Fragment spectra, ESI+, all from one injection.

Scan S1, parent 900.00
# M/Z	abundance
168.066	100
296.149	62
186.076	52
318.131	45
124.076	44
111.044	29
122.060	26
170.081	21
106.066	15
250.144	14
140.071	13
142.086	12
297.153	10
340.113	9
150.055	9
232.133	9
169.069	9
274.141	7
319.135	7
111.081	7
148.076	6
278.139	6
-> Fragments with one fitting formula: 170.081 C8H12NO3+, 168.066 C8H10NO3+, 142.086 C7H12NO2+, 140.071 C7H10NO2+, 124.076 C7H10NO+, 122.060 C7H8NO+, 111.081 C7H11O+, 111.044 C6H7O2+, 106.066 C7H8N+. Observed at 3.9 min.

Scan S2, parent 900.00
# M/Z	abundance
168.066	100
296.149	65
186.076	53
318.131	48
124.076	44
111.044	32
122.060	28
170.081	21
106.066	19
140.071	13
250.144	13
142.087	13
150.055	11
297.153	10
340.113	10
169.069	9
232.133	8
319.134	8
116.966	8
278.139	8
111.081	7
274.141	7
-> Fragments with one fitting formula: 170.081 C8H12NO3+, 168.066 C8H10NO3+, 142.087 C7H12NO2+, 140.071 C7H10NO2+, 124.076 C7H10NO+, 122.060 C7H8NO+, 111.081 C7H11O+, 111.044 C6H7O2+, 106.066 C7H8N+. Observed at 3.9 min.

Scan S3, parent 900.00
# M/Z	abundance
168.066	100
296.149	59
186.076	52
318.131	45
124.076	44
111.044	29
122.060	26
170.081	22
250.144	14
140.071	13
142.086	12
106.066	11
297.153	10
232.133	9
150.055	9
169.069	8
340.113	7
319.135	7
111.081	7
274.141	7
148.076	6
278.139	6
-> Fragments with one fitting formula: 170.081 C8H12NO3+, 168.066 C8H10NO3+, 142.086 C7H12NO2+, 140.071 C7H10NO2+, 124.076 C7H10NO+, 122.060 C7H8NO+, 111.081 C7H11O+, 111.044 C6H7O2+, 106.066 C7H8N+. Observed at 3.8 min.

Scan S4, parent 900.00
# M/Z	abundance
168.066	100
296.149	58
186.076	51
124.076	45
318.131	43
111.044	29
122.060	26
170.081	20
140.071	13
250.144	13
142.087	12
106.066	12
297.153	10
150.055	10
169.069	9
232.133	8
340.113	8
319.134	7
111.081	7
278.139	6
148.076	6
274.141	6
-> Fragments with one fitting formula: 170.081 C8H12NO3+, 168.066 C8H10NO3+, 142.087 C7H12NO2+, 140.071 C7H10NO2+, 124.076 C7H10NO+, 122.060 C7H8NO+, 111.081 C7H11O+, 111.044 C6H7O2+, 106.066 C7H8N+. Observed at 3.8 min.

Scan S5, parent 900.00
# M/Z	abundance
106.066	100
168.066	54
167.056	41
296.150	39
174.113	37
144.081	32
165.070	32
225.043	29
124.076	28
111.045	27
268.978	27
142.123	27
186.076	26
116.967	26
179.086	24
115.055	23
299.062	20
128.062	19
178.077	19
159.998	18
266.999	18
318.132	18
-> Fragments with one fitting formula: 174.113 C8H16NO3+, 167.056 C6H7N4O2+, 144.081 C10H10N+, 142.123 C8H16NO+, 124.076 C7H10NO+, 115.055 C9H7+, 111.045 C6H7O2+, 106.066 C7H8N+. Observed at 3.9 min.

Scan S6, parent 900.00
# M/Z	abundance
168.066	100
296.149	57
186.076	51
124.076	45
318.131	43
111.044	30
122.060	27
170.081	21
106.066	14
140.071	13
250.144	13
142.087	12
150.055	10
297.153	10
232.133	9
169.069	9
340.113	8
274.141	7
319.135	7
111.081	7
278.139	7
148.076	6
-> Fragments with one fitting formula: 170.081 C8H12NO3+, 168.066 C8H10NO3+, 142.087 C7H12NO2+, 140.071 C7H10NO2+, 124.076 C7H10NO+, 122.060 C7H8NO+, 111.081 C7H11O+, 111.044 C6H7O2+, 106.066 C7H8N+. Observed at 3.8 min.

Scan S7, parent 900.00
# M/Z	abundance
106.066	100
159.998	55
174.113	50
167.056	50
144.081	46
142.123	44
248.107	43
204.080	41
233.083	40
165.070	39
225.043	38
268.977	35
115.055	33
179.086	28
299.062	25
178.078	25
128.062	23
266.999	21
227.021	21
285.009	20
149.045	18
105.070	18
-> Fragments with one fitting formula: 174.113 C8H16NO3+, 149.045 C5H9O5+, 144.081 C10H10N+, 142.123 C8H16NO+, 115.055 C9H7+, 106.066 C7H8N+, 105.070 C8H9+. Observed at 4.0 min.

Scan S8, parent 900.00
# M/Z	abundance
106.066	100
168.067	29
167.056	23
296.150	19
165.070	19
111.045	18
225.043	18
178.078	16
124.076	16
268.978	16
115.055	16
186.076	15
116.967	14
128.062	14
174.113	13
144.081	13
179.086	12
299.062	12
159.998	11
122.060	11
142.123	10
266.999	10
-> Fragments with one fitting formula: 174.113 C8H16NO3+, 167.056 C6H7N4O2+, 144.081 C10H10N+, 142.123 C8H16NO+, 124.076 C7H10NO+, 122.060 C7H8NO+, 115.055 C9H7+, 111.045 C6H7O2+, 106.066 C7H8N+. Observed at 3.8 min.

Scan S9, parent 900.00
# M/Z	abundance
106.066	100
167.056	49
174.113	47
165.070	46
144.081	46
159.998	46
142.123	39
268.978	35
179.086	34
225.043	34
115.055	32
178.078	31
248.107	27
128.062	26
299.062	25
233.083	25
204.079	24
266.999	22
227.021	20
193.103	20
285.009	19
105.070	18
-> Fragments with one fitting formula: 174.113 C8H16NO3+, 167.056 C6H7N4O2+, 144.081 C10H10N+, 142.123 C8H16NO+, 115.055 C9H7+, 106.066 C7H8N+, 105.070 C8H9+. Observed at 4.0 min.

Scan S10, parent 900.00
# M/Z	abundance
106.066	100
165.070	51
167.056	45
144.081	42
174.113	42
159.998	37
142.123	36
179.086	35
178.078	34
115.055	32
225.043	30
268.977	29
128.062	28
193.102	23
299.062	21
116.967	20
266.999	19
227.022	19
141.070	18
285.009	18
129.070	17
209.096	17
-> Fragments with one fitting formula: 174.113 C8H16NO3+, 167.056 C6H7N4O2+, 144.081 C10H10N+, 142.123 C8H16NO+, 141.070 C11H9+, 129.070 C10H9+, 115.055 C9H7+, 106.066 C7H8N+. Observed at 4.0 min.

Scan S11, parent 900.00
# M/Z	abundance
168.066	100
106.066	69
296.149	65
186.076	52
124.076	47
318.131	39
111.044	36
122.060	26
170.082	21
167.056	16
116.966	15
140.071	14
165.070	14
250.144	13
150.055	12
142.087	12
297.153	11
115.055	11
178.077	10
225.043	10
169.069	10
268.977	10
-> Fragments with one fitting formula: 170.082 C8H12NO3+, 168.066 C8H10NO3+, 167.056 C6H7N4O2+, 140.071 C7H10NO2+, 124.076 C7H10NO+, 122.060 C7H8NO+, 115.055 C9H7+, 111.044 C6H7O2+, 106.066 C7H8N+. Observed at 3.8 min.

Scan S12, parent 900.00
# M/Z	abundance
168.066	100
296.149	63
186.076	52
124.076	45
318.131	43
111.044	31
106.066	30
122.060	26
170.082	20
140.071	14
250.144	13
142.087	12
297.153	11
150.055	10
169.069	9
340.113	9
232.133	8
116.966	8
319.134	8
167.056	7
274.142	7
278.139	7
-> Fragments with one fitting formula: 170.082 C8H12NO3+, 168.066 C8H10NO3+, 167.056 C6H7N4O2+, 142.087 C7H12NO2+, 140.071 C7H10NO2+, 124.076 C7H10NO+, 122.060 C7H8NO+, 111.044 C6H7O2+, 106.066 C7H8N+. Observed at 3.8 min.

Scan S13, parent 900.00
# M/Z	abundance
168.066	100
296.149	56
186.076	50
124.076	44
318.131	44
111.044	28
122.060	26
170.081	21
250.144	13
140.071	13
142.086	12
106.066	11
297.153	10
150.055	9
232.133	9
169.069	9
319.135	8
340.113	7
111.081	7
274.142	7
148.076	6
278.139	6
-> Fragments with one fitting formula: 170.081 C8H12NO3+, 168.066 C8H10NO3+, 142.086 C7H12NO2+, 140.071 C7H10NO2+, 124.076 C7H10NO+, 122.060 C7H8NO+, 111.081 C7H11O+, 111.044 C6H7O2+, 106.066 C7H8N+. Observed at 3.8 min.

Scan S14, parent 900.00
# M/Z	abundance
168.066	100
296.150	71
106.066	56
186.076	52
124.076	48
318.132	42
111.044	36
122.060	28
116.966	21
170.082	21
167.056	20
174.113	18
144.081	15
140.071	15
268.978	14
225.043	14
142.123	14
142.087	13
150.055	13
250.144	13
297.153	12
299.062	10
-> Fragments with one fitting formula: 174.113 C8H16NO3+, 170.082 C8H12NO3+, 168.066 C8H10NO3+, 167.056 C6H7N4O2+, 144.081 C10H10N+, 142.123 C8H16NO+, 140.071 C7H10NO2+, 124.076 C7H10NO+, 122.060 C7H8NO+, 111.044 C6H7O2+, 106.066 C7H8N+. Observed at 3.9 min.

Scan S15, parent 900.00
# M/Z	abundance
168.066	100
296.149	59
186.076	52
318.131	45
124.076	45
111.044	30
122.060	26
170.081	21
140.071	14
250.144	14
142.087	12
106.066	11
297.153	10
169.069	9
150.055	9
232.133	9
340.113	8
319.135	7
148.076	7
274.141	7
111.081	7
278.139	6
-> Fragments with one fitting formula: 170.081 C8H12NO3+, 168.066 C8H10NO3+, 142.087 C7H12NO2+, 140.071 C7H10NO2+, 124.076 C7H10NO+, 122.060 C7H8NO+, 111.081 C7H11O+, 111.044 C6H7O2+, 106.066 C7H8N+. Observed at 3.8 min.

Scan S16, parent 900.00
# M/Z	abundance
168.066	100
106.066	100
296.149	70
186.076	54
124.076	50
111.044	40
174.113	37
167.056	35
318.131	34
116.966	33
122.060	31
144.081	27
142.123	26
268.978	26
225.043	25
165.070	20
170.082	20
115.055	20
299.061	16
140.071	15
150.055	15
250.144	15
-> Fragments with one fitting formula: 174.113 C8H16NO3+, 170.082 C8H12NO3+, 168.066 C8H10NO3+, 167.056 C6H7N4O2+, 144.081 C10H10N+, 142.123 C8H16NO+, 140.071 C7H10NO2+, 124.076 C7H10NO+, 122.060 C7H8NO+, 115.055 C9H7+, 111.044 C6H7O2+, 106.066 C7H8N+. Observed at 3.9 min.

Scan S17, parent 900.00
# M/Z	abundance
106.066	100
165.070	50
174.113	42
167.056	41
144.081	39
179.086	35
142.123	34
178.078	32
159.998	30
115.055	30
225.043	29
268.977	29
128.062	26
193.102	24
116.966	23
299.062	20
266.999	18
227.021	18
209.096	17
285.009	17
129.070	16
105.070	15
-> Fragments with one fitting formula: 174.113 C8H16NO3+, 167.056 C6H7N4O2+, 144.081 C10H10N+, 142.123 C8H16NO+, 129.070 C10H9+, 115.055 C9H7+, 106.066 C7H8N+, 105.070 C8H9+. Observed at 3.9 min.

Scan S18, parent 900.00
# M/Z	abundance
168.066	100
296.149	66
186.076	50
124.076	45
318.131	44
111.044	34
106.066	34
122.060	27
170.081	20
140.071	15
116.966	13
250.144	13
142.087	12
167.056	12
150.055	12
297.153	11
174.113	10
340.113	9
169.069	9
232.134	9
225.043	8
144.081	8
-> Fragments with one fitting formula: 174.113 C8H16NO3+, 170.081 C8H12NO3+, 168.066 C8H10NO3+, 144.081 C10H10N+, 142.087 C7H12NO2+, 140.071 C7H10NO2+, 124.076 C7H10NO+, 122.060 C7H8NO+, 111.044 C6H7O2+, 106.066 C7H8N+. Observed at 3.9 min.

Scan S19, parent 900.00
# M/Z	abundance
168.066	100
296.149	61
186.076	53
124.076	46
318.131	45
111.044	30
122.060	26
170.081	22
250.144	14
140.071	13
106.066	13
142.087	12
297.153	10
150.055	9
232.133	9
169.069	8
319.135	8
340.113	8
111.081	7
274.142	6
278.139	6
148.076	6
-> Fragments with one fitting formula: 170.081 C8H12NO3+, 168.066 C8H10NO3+, 142.087 C7H12NO2+, 140.071 C7H10NO2+, 124.076 C7H10NO+, 122.060 C7H8NO+, 111.081 C7H11O+, 111.044 C6H7O2+, 106.066 C7H8N+. Observed at 3.8 min.

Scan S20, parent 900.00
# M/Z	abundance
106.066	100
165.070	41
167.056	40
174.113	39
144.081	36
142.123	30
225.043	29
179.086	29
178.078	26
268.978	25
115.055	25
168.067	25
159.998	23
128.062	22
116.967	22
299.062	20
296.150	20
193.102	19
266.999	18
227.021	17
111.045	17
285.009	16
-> Fragments with one fitting formula: 174.113 C8H16NO3+, 167.056 C6H7N4O2+, 144.081 C10H10N+, 142.123 C8H16NO+, 115.055 C9H7+, 111.045 C6H7O2+, 106.066 C7H8N+. Observed at 3.9 min.

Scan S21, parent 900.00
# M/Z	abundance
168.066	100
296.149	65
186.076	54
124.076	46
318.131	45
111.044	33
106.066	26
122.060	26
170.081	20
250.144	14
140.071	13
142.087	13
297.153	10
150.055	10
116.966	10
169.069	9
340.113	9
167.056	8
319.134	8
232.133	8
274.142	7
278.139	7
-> Fragments with one fitting formula: 170.081 C8H12NO3+, 168.066 C8H10NO3+, 167.056 C6H7N4O2+, 142.087 C7H12NO2+, 140.071 C7H10NO2+, 124.076 C7H10NO+, 122.060 C7H8NO+, 111.044 C6H7O2+, 106.066 C7H8N+. Observed at 3.9 min.

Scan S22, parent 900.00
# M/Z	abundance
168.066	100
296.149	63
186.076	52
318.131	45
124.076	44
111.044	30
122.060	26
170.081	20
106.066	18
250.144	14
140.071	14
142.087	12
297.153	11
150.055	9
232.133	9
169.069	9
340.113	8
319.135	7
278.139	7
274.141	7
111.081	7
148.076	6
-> Fragments with one fitting formula: 170.081 C8H12NO3+, 168.066 C8H10NO3+, 142.087 C7H12NO2+, 140.071 C7H10NO2+, 124.076 C7H10NO+, 122.060 C7H8NO+, 111.081 C7H11O+, 111.044 C6H7O2+, 106.066 C7H8N+. Observed at 3.8 min.

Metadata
Acquired on: Q Exactive HF
Preparation in this study: Mixture of known natural product standards analysed on a Q Exactive HF with DDA MS/MS or all-ion fragmentation.
Run type: standard
Material: mixture of known natural products
Method: all ion fragmentation (AIF), Q Exactive HF
Data set: DDA MS/MS and AIF of a mixture of known Natural Products.
MassIVE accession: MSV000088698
